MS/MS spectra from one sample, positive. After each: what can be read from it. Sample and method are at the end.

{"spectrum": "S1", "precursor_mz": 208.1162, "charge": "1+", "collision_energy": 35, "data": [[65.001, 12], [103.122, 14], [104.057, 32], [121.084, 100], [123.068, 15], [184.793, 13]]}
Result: Ion formula C11H15N2O2+; adduct and structure open. What was isolated is the M+1 isotope of that ion. Eluted at 6.2 min.

{"spectrum": "S2", "precursor_mz": 247.1666, "charge": "1+", "collision_energy": 35, "data": [[124.087, 100, "C6H10N3+"], [148.086, 4]]}
Result: Best ion formula, uncertain: C12H19N6+. Eluted at 6.2 min.

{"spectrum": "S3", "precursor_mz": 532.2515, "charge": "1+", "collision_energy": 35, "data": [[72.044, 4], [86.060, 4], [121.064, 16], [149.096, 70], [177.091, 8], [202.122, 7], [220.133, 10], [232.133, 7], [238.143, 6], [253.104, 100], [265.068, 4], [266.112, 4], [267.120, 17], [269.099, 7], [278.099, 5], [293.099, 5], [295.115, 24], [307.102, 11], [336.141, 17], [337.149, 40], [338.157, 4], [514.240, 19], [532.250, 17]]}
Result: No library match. Formula candidates: C26H39NNaO9+ (score 0.81, explains 100%). If right, neutral C26H39NO9, [M+Na]+. If C26H39NNaO9+: peaks explained: 514.240 C26H37NNaO8+, 338.157 C15H25NNaO6+, 337.149 C14H25O9+, 336.141 C15H23NNaO6+, 307.102 C12H19O9+, 295.115 C13H20NaO6+, 293.099 C13H18NaO6+, 278.099 C12H17NNaO5+, 269.099 C11H18NaO6+, 267.120 C12H20NaO5+, 265.068 C11H14NaO6+, 253.104 C11H18NaO5+, 238.143 C13H20NO3+, 232.133 C14H18NO2+, 220.133 C13H18NO2+, 202.122 C13H16NO+, 177.091 C11H13O2+, 149.096 C10H13O+, 121.064 C8H9O+, 86.060 C4H8NO+, 72.044 C3H6NO+. Neutral losses: H2O to 514.240. Eluted at 6.1 min.

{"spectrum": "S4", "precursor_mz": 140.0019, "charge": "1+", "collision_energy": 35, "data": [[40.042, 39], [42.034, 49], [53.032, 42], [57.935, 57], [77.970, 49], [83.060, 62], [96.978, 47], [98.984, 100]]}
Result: Likely inorganic or metal-containing ion. A better scan would help confirm this. Eluted at 6.1 min.

{"spectrum": "S5", "precursor_mz": 172.1332, "charge": "1+", "collision_energy": 35, "data": [[41.038, 5, "C3H5+"], [42.034, 39, "C2H4N+"], [43.054, 4], [44.049, 20, "C2H6N+"], [55.018, 13, "C3H3O+"], [56.021, 5], [59.060, 4], [67.054, 4, "C5H7+"], [68.057, 3], [69.070, 13, "C5H9+"], [71.060, 7], [73.028, 5, "C3H5O2+"], [73.064, 7, "C4H9O+"], [86.096, 100, "C5H12N+"], [92.057, 4], [95.085, 3], [96.088, 10], [97.064, 4], [110.104, 3], [127.123, 14], [138.099, 3], [155.126, 8]]}
Result: Likely formula C9H17NO2 ([M+H]+, ion C9H18NO2+). Eluted at 6.2 min.
Ranked candidates for C9H17NO2 [M+H]+: 12% 4-methyl-2-(prop-1-en-2-ylamino)pentanoic acid, C=C(C)NC(CC(C)C)C(=O)O | 88% none of these

{"spectrum": "S6", "precursor_mz": 247.1667, "charge": "1+", "collision_energy": 35, "data": [[124.086, 100, "C6H10N3+"]]}
Result: Best ion formula, uncertain: C12H19N6+. Eluted at 6.1 min.

{"spectrum": "S7", "precursor_mz": 111.0552, "charge": "1+", "collision_energy": 35, "data": [[42.034, 11, "C2H4N+"], [56.049, 8, "C3H6N+"], [68.049, 14, "C4H6N+"], [70.065, 6], [81.044, 14, "C4H5N2+"], [82.052, 100], [83.060, 50, "C4H7N2+"], [96.068, 3], [111.055, 56, "precursor"]]}
Result: [M+H]+ of C5H6N2O; best candidate, uncertain: Imidazole-4-acetaldehyde, O=CCc1c[nH]cn1. Likely class: Azoles. Eluted at 6.1 min.
Ranked candidates for C5H6N2O [M+H]+: 59% Imidazole-4-acetaldehyde, O=CCc1c[nH]cn1 | 41% none of these

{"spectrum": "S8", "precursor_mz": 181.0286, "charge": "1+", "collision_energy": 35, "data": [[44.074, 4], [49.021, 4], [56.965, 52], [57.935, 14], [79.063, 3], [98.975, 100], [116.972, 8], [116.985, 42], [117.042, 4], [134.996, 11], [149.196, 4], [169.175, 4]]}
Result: Likely inorganic or metal-containing ion. Eluted at 6.1 min.

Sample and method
Sample origin: Homo sapiens
Acquired on: Thermo Orbitrap Fusion Lumos Tribrid
Material: bone marrow serum
Clinical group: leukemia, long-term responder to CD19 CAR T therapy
Method: HILIC positive
Time: day 28 after CAR T infusion
Treatment: CD19 CAR T cell therapy
Sample metadata: sample source: Bone marrow serum
Data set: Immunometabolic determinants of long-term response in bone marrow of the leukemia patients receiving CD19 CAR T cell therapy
